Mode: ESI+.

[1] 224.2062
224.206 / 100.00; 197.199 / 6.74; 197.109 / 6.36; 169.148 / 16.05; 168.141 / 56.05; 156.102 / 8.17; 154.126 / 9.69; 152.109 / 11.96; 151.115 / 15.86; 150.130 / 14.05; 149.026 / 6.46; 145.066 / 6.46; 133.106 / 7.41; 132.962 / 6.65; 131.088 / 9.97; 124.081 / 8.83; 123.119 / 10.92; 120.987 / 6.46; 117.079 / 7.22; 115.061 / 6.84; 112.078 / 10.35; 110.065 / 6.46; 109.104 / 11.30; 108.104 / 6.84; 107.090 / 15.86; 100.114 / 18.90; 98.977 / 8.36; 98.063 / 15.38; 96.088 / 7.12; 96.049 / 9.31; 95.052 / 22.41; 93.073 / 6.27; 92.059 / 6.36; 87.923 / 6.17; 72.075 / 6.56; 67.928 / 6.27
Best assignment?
Formula: undetermined. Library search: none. Retention 8.8 min.

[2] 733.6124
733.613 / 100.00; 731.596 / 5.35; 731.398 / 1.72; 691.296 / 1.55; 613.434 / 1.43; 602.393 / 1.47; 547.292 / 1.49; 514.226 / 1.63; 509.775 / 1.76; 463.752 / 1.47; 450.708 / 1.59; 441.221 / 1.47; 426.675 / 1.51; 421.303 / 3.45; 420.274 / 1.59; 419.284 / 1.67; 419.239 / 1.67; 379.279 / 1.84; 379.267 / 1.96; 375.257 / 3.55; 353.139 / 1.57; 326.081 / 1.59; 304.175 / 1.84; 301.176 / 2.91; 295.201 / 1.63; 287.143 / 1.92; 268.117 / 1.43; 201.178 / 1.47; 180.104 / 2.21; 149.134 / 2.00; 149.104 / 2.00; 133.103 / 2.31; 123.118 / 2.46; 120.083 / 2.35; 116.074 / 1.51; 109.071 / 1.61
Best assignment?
Ion formula probably C47H82NaO4+. This ion alone may not settle the call. Retention 8.9 min.

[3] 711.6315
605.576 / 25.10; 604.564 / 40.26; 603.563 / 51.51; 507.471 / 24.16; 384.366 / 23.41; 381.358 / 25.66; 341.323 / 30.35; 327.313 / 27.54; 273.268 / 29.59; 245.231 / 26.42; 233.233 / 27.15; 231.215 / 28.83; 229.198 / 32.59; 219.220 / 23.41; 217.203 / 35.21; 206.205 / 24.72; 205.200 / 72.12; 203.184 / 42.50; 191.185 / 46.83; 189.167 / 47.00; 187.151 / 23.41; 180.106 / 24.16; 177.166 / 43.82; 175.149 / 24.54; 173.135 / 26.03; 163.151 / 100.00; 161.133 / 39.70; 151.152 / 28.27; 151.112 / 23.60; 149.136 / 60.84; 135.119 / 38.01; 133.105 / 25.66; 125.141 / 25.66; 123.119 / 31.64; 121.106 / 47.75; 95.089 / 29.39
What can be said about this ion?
Ion formula probably C47H83O4+. This scan alone may not settle the call. Much of the strong signal is not assigned to this ion. Retention 9.0 min.

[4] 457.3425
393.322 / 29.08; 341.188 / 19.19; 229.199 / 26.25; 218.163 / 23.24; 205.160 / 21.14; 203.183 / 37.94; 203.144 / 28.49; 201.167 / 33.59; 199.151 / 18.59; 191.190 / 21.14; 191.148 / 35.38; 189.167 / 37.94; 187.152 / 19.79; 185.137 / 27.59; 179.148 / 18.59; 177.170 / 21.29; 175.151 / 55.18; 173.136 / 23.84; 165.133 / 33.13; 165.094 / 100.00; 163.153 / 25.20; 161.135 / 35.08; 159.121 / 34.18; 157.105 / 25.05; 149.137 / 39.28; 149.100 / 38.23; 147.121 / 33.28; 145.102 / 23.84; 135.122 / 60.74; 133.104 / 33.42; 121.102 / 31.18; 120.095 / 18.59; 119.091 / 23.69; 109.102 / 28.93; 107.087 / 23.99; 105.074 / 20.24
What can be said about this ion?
Low-mass fragments fit 121.102 C9H13+, 109.102 C8H13+. Formula: undetermined. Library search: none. Retention 9.1 min.

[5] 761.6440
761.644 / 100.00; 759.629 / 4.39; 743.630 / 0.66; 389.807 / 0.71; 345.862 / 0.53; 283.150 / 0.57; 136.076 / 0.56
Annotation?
Losses from the precursor: H2O to 743.630. Low-mass fragments fit 136.076 C8H10NO+. Formula: undetermined. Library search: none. Retention 9.2 min.

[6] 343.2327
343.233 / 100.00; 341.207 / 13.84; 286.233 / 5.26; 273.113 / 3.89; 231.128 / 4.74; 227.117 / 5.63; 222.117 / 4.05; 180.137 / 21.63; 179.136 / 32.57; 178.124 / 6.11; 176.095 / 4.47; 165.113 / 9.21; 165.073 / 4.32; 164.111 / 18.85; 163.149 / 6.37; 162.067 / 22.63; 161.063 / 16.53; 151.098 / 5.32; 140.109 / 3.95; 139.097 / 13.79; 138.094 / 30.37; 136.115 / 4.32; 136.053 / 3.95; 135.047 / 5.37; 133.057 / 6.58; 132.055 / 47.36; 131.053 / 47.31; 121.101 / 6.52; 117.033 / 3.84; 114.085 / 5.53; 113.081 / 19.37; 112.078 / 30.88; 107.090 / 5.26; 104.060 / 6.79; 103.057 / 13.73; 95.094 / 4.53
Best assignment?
Low-mass fragments fit 163.149 C12H19+, 121.101 C9H13+, 113.081 C4H9N4+. Formula: undetermined. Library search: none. Retention 9.3 min.

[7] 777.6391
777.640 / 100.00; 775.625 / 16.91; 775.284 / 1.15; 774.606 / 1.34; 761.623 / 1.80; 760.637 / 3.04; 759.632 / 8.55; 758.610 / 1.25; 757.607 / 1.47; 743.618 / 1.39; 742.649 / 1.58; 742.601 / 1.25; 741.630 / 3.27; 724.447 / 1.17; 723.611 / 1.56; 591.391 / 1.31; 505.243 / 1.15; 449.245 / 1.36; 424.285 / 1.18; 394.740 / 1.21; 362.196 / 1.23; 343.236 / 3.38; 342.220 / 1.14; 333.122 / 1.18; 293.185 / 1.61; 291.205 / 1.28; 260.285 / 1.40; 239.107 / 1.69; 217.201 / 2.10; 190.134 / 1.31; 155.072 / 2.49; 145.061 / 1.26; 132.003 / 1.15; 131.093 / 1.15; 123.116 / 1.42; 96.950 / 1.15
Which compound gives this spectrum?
Losses from the precursor: H2O to 759.632. Low-mass fragments fit 123.116 C9H15+. Formula: undetermined. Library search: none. Retention 9.3 min.

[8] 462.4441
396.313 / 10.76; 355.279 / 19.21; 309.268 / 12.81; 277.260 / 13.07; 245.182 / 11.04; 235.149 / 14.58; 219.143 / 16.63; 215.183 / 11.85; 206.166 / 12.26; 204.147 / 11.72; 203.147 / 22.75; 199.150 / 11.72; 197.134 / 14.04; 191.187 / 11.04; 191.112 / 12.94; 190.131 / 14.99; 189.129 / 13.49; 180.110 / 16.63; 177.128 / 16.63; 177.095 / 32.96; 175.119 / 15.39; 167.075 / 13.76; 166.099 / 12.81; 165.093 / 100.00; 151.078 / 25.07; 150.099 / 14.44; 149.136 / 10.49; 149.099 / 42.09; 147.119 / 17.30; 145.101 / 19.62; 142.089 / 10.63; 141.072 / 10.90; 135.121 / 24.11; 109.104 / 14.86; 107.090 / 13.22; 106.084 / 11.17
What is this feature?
Low-mass fragments fit 145.101 C11H13+. Formula: undetermined. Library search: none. Retention 9.4 min.

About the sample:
Organisms in the study include: Homo sapiens, Rattus norvegicus
MS platform: maXis
Preparation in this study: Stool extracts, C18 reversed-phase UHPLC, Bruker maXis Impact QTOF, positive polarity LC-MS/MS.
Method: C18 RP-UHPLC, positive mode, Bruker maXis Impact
Material: stool
Title: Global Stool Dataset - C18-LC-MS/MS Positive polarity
